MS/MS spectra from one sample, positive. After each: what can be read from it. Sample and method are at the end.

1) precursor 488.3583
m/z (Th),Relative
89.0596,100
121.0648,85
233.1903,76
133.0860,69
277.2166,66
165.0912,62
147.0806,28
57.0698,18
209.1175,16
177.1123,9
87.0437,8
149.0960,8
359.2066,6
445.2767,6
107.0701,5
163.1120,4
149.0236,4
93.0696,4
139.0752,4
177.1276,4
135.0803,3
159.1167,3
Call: Likely CC(C)(C)CC(C)(C)c1ccc(OCCOCCOCCOCCOCCOCCO)cc1 (C26H46O7, [M+NH4]+). Class: Benzene and substituted derivatives. Estimated probability 0.76. Eluted at 18.8 min.
Fragment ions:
- 57.0698 C4H9+ from *C(C)(C)C
- 87.0437 C4H7O2+
- 93.0696 C7H9+
- 107.0701 C4H11O3+ from *OCCOCCO
- 121.0648 C8H9O+
- 139.0752 C8H11O2+
- 147.0806 C10H11O+
- 149.0236 C8H5O3+
- 149.0960 C10H13O+
- 163.1120 C11H15O+
- 165.0912 C10H13O2+
- 209.1175 C12H17O3+
- 233.1903 C16H25O+ from *CCOc1ccc(C(C)(C)CC(C)(C)C)cc1
- 359.2066 C18H31O7+ from *c1ccc(OCCOCCOCCOCCOCCOCCO)cc1
Structure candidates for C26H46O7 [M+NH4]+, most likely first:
- CC(C)(C)CC(C)(C)c1ccc(OCCOCCOCCOCCOCCOCCO)cc1 (0.76)
- not listed (0.24)

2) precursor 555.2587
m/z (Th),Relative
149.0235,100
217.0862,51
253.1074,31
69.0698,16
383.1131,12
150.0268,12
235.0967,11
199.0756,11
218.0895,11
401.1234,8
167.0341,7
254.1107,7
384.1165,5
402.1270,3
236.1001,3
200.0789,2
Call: Best ion formula, uncertain: C31H39O9+. Another ion of the same compound would help confirm this. Estimated probability 0.69. Eluted at 18.8 min.
Fragment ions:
- 69.0698 C5H9+
- 149.0235 C8H5O3+
- 167.0341 C8H7O4+
- 199.0756 C13H11O2+
- 217.0862 C13H13O3+
- 235.0967 C13H15O4+
- 253.1074 C13H17O5+
- 383.1131 C21H19O7+
- 401.1234 C21H21O8+

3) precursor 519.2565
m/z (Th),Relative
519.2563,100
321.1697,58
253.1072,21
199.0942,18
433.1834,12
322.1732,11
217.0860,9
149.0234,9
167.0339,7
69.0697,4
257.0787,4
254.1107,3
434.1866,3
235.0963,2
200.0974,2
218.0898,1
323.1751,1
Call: Best ion formula, uncertain: C26H40NaO9+. Estimated probability 0.51. Eluted at 18.9 min.
Fragment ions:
- 69.0697 C5H9+
- 149.0234 C8H5O3+
- 167.0339 C8H7O4+
- 199.0942 C8H16NaO4+
- 217.0860 C13H13O3+
- 253.1072 C13H17O5+
- 257.0787 C13H14NaO4+
- 321.1697 C18H25O5+
- 433.1834 C21H30NaO8+ (loss of C5H10O)
- 519.2563 precursor

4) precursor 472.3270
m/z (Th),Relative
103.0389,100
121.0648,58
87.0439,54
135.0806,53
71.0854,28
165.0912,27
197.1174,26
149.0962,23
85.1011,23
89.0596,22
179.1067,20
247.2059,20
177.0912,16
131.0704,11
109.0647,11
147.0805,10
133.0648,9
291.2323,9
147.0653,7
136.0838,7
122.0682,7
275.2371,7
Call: Tentatively CCCCCCCCCc1ccc(OCCOCCOCCOCCOCC(=O)O)cc1 or a related isomer (C25H42O7, [M+NH4]+). Estimated probability 0.52. Eluted at 19.5 min.
Fragment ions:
- 71.0854 C5H11+
- 85.1011 C6H13+
- 87.0439 C4H7O2+
- 103.0389 C4H7O3+
- 109.0647 C7H9O+
- 121.0648 C8H9O+
- 131.0704 C6H11O3+
- 133.0648 C9H9O+
- 135.0806 C9H11O+
- 147.0653 C6H11O4+
- 147.0805 C10H11O+
- 149.0962 C10H13O+
- 165.0912 C10H13O2+
- 177.0912 C11H13O2+
- 179.1067 C11H15O2+
- 197.1174 C11H17O3+
- 247.2059 C17H27O+
- 275.2371 C19H31O+
- 291.2323 C19H31O2+
Structure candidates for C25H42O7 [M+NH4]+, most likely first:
- CCCCCCCCCc1ccc(OCCOCCOCCOCCOCC(=O)O)cc1 (0.21)
- CCC(C)CCC(CC)c1ccc(OCCOCCOCCOCCOCC(=O)O)cc1 (0.09)
- CCCCCCC(C)(C)c1ccc(OCCOCCOCCOCCOCC(=O)O)cc1 (in silico) (0.05)
- not listed (0.65)

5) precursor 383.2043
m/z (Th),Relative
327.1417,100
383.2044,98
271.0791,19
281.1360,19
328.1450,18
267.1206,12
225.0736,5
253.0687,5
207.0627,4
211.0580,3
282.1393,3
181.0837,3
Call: Likely Tributyl citrate, CCCCOC(=O)CC(O)(CC(=O)OCCCC)C(=O)OCCCC (C18H32O7, [M+Na]+). Class: Carboxylic acids and derivatives. Estimated probability 0.86. Eluted at 19.1 min.
Fragment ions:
- 207.0627 C9H12NaO4+
- 225.0736 C9H14NaO5+
- 253.0687 C10H14NaO6+
- 267.1206 C12H20NaO5+
- 271.0791 C10H16NaO7+
- 281.1360 C13H22NaO5+
- 327.1417 C14H24NaO7+ (loss of C4H8)
- 383.2044 precursor
Structure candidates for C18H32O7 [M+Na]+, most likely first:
- Tributyl citrate, CCCCOC(=O)CC(O)(CC(=O)OCCCC)C(=O)OCCCC (0.86)
- tris(2-methylpropyl) 2-hydroxypropane-1,2,3-tricarboxylate, CC(C)COC(=O)CC(O)(CC(=O)OCC(C)C)C(=O)OCC(C)C (0.06)
- not listed (0.08)

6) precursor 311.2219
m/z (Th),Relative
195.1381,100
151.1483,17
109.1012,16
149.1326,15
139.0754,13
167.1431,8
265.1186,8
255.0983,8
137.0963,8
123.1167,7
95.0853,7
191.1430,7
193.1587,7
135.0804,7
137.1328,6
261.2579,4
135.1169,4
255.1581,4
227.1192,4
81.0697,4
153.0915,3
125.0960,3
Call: Ion C18H31O4+, likely [M+H]+ of C18H30O4; structure open. Estimated probability 0.89. Eluted at 19.3 min.
Fragment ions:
- 95.0853 C7H11+
- 109.1012 C8H13+
- 123.1167 C9H15+
- 135.0804 C9H11O+
- 137.0963 C9H13O+
- 137.1328 C10H17+
- 139.0754 C8H11O2+
- 149.1326 C11H17+
- 151.1483 C11H19+
- 167.1431 C11H19O+
- 191.1430 C13H19O+
- 193.1587 C13H21O+
- 195.1381 C12H19O2+

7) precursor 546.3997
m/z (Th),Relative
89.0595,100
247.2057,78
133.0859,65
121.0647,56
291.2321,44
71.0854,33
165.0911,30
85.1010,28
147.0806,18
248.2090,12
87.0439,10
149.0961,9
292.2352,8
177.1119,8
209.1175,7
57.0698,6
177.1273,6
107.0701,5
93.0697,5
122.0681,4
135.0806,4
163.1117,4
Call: Tentatively CCCCCCCCCc1ccc(OCCOCCOCCOCCOCCOCCOCCO)cc1 or a related isomer (C29H52O8, [M+NH4]+). Class: Benzene and substituted derivatives. Estimated probability 0.52. Eluted at 19.4 min.
Fragment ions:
- 57.0698 C4H9+
- 71.0854 C5H11+
- 85.1010 C6H13+
- 87.0439 C4H7O2+
- 93.0697 C7H9+
- 107.0701 C4H11O3+
- 121.0647 C8H9O+
- 147.0806 C10H11O+
- 149.0961 C10H13O+
- 165.0911 C10H13O2+
- 177.1273 C12H17O+
- 209.1175 C12H17O3+
- 247.2057 C17H27O+
- 291.2321 C19H31O2+
Structure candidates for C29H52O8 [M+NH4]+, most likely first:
- CCCCCCCCCc1ccc(OCCOCCOCCOCCOCCOCCOCCO)cc1 (0.22)
- CCCCCCC(C)(C)c1ccc(OCCOCCOCCOCCOCCOCCOCCO)cc1 (0.18)
- not listed (0.60)

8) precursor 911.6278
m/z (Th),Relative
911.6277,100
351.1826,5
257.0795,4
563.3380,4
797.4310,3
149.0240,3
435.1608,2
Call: The ion is C45H92NaO16+. Another ion of the same compound would help confirm this. Eluted at 19.3 min.

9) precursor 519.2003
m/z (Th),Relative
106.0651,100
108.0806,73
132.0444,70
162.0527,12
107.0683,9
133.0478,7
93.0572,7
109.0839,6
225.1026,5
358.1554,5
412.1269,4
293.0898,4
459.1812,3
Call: Ion C29H26F3N4O2+, likely [M+H]+ of C29H25F3N4O2; structure open. Class: Benzene and substituted derivatives. Estimated probability 0.86. Eluted at 19.2 min.
Fragment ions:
- 106.0651 C7H8N+
- 108.0806 C7H10N+
- 132.0444 C8H6NO+
- 162.0527 C7H7F3N+
- 358.1554 C22H20N3O2+

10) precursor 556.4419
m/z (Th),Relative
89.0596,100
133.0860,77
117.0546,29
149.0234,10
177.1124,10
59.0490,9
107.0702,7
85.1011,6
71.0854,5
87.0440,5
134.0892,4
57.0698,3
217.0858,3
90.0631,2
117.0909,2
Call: Likely Octaethylene glycol monododecyl ether, CCCCCCCCCCCCOCCOCCOCCOCCOCCOCCOCCOCCO or a close isomer (C28H58O9, [M+NH4]+). Estimated probability 0.74. Eluted at 19.1 min.
Fragment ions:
- 59.0490 C3H7O+
- 71.0854 C5H11+
- 85.1011 C6H13+
- 87.0440 C4H7O2+
- 89.0596 C4H9O2+
- 107.0702 C4H11O3+
- 117.0546 C5H9O3+
- 133.0860 C6H13O3+
- 149.0234 C8H5O3+
- 177.1124 C8H17O4+
Structure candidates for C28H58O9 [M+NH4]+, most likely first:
- Octaethylene glycol monododecyl ether, CCCCCCCCCCCCOCCOCCOCCOCCOCCOCCOCCOCCO (0.74)
- not listed (0.26)

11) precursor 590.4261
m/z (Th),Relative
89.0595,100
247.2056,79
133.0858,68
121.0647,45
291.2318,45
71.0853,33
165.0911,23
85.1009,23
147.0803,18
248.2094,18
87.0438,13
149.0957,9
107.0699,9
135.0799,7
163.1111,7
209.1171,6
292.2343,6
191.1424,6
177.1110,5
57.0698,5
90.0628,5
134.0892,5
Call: Tentatively CCCCCCCCCc1ccc(OCCOCCOCCOCCOCCOCCOCCOCCO)cc1 or a related isomer (C31H56O9, [M+NH4]+). Estimated probability 0.52. Eluted at 19.4 min.
Fragment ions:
- 57.0698 C4H9+
- 71.0853 C5H11+
- 85.1009 C6H13+
- 87.0438 C4H7O2+
- 107.0699 C4H11O3+
- 121.0647 C8H9O+
- 135.0799 C9H11O+
- 147.0803 C10H11O+
- 149.0957 C10H13O+
- 163.1111 C11H15O+
- 165.0911 C10H13O2+
- 191.1424 C13H19O+
- 209.1171 C12H17O3+
- 247.2056 C17H27O+
- 291.2318 C19H31O2+
Structure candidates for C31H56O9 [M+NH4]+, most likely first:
- CCCCCCCCCc1ccc(OCCOCCOCCOCCOCCOCCOCCOCCO)cc1 (0.30)
- CCCCCCC(C)(C)c1ccc(OCCOCCOCCOCCOCCOCCOCCOCCO)cc1 (0.20)
- not listed (0.50)

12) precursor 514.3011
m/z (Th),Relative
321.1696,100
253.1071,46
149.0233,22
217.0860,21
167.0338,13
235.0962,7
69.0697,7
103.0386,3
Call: Ion C26H44NO9+, likely [M+NH4]+ of C26H40O9; structure open. Estimated probability 0.73. Eluted at 18.9 min.
Fragment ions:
- 69.0697 C5H9+
- 149.0233 C8H5O3+
- 167.0338 C8H7O4+
- 217.0860 C13H13O3+
- 235.0962 C13H15O4+
- 253.1071 C13H17O5+
- 321.1696 C18H25O5+

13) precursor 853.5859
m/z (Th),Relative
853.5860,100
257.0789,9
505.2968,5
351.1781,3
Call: [M+Na]+ of C42H86O15; best candidate, uncertain: CC(O)COC(C)COC(C)COC(C)COC(C)COC(C)COC(C)COC(C)COC(C)COC(C)COC(C)COC(C)COC(C)COC(C)CO. Another ion of the same compound would help confirm this. Estimated probability 0.65. Eluted at 18.9 min.
Fragment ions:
- 505.2968 C23H46NaO10+
- 853.5860 precursor

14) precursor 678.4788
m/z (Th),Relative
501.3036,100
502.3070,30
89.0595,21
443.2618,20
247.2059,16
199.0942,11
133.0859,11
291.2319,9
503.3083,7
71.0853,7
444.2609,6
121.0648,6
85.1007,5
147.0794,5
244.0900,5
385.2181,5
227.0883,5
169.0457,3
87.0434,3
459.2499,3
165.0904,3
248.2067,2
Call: The ion is C35H68NO11+. This scan alone may not settle the call. Much of the strong signal is not assigned to this ion. Eluted at 19.3 min.

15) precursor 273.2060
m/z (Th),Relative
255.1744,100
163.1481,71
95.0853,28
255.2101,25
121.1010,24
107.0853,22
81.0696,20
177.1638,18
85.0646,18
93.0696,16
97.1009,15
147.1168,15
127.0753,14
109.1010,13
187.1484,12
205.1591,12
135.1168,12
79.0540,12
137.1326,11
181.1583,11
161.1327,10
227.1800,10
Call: Ion C15H29O4+, likely [M+H]+ of C15H28O4; structure open. Estimated probability 0.81. Eluted at 19.0 min.
Fragment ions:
- 79.0540 C6H7+
- 81.0696 C6H9+
- 85.0646 C5H9O+
- 93.0696 C7H9+
- 95.0853 C7H11+
- 97.1009 C7H13+
- 107.0853 C8H11+
- 109.1010 C8H13+
- 121.1010 C9H13+
- 127.0753 C7H11O2+
- 135.1168 C10H15+
- 137.1326 C10H17+
- 147.1168 C11H15+
- 161.1327 C12H17+
- 163.1481 C12H19+
- 177.1638 C13H21+ (loss of C2H8O4)
- 181.1583 C12H21O+ (loss of C3H8O3)
- 187.1484 C14H19+ (loss of CH10O4)
- 205.1591 C14H21O+ (loss of CH8O3)

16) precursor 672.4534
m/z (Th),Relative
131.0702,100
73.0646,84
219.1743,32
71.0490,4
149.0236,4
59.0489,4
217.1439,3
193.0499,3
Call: Ion C32H66NO13+, likely [M+NH4]+ of C32H62O13; structure open. This scan alone may not settle the call. Estimated probability 0.81. Eluted at 19.3 min.
Fragment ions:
- 71.0490 C4H7O+
- 73.0646 C4H9O+
- 131.0702 C6H11O3+
- 219.1743 C15H23O+

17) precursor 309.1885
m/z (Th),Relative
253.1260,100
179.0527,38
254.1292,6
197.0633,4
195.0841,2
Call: Best ion formula, uncertain: C18H29O2S+. Estimated probability 0.68. Eluted at 19.1 min.
Fragment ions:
- 179.0527 C10H11OS+
- 253.1260 C14H21O2S+ (loss of C4H8)

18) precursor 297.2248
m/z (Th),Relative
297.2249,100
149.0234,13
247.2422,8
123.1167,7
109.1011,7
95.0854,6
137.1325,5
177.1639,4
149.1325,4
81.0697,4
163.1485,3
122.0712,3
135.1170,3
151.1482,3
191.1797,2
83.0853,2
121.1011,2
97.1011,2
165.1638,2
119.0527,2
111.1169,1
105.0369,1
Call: By mass alone: 165.1638 C12H21+, 163.1485 C12H19+, 151.1482 C11H19+, 149.1325 C11H17+, 137.1325 C10H17+, 135.1170 C10H15+, 123.1167 C9H15+, 121.1011 C9H13+, 111.1169 C8H15+, 109.1011 C8H13+, 97.1011 C7H13+, 95.0854 C7H11+, 83.0853 C6H11+, 81.0697 C6H9+. Eluted at 19.3 min.

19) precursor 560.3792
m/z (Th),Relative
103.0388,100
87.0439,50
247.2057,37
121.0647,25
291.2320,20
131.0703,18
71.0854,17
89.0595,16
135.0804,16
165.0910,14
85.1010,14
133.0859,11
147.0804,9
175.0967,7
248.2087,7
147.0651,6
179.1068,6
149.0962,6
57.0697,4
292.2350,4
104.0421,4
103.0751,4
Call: Tentatively CCCCCCCCCc1ccc(OCCOCCOCCOCCOCCOCCOCC(=O)O)cc1 or a related isomer (C29H50O9, [M+NH4]+). Estimated probability 0.52. Eluted at 19.4 min.
Fragment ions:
- 57.0697 C4H9+
- 71.0854 C5H11+
- 85.1010 C6H13+
- 87.0439 C4H7O2+
- 89.0595 C4H9O2+
- 103.0388 C4H7O3+
- 121.0647 C8H9O+
- 131.0703 C6H11O3+
- 133.0859 C6H13O3+
- 135.0804 C9H11O+
- 147.0651 C6H11O4+
- 147.0804 C10H11O+
- 149.0962 C10H13O+
- 165.0910 C10H13O2+
- 175.0967 C8H15O4+
- 179.1068 C11H15O2+
- 247.2057 C17H27O+
- 291.2320 C19H31O2+
Structure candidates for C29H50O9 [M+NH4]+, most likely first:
- CCCCCCCCCc1ccc(OCCOCCOCCOCCOCCOCCOCC(=O)O)cc1 (0.36)
- CCC(C)CCC(CC)c1ccc(OCCOCCOCCOCCOCCOCCOCC(=O)O)cc1 (0.08)
- not listed (0.56)

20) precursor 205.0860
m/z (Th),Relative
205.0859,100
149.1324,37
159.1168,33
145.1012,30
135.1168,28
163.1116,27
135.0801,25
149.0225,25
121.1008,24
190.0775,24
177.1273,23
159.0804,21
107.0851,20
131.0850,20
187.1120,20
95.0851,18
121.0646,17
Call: Best ion formula, uncertain: C12H13O3+. Eluted at 19.2 min.

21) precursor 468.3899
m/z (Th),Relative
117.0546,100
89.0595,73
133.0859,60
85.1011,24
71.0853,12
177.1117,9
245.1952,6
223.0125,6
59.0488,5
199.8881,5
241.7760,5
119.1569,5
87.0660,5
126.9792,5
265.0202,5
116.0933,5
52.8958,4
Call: Ion C24H54NO7+, likely [M+NH4]+ of C24H50O7; structure open. Class: Organooxygen compounds. Estimated probability 0.82. Eluted at 19.1 min.
Fragment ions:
- 59.0488 C3H7O+
- 71.0853 C5H11+
- 85.1011 C6H13+
- 117.0546 C5H9O3+
Structure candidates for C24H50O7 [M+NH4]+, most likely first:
- Hexaethylene glycol monododecyl ether, CCCCCCCCCCCCOCCOCCOCCOCCOCCOCCO (0.34)
- CCCCCCCCCCC(C)OCCOCCOCCOCCOCCOCCO (in silico) (0.05)
- not listed (0.61)

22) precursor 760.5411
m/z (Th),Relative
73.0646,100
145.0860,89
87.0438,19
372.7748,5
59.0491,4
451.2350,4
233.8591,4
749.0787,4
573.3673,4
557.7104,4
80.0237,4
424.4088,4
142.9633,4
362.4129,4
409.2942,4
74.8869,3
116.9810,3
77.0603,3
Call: By mass alone: 145.0860 C7H13O3+, 87.0438 C4H7O2+, 73.0646 C4H9O+. Eluted at 19.0 min.

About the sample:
Source given for the study: environmental samples
MS platform: Q Exactive
Preparation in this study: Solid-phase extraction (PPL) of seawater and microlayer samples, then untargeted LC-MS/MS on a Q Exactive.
This injection: material: filter; setting: seaspray mesocosm; extract: solid-phase extraction (PPL)
Project: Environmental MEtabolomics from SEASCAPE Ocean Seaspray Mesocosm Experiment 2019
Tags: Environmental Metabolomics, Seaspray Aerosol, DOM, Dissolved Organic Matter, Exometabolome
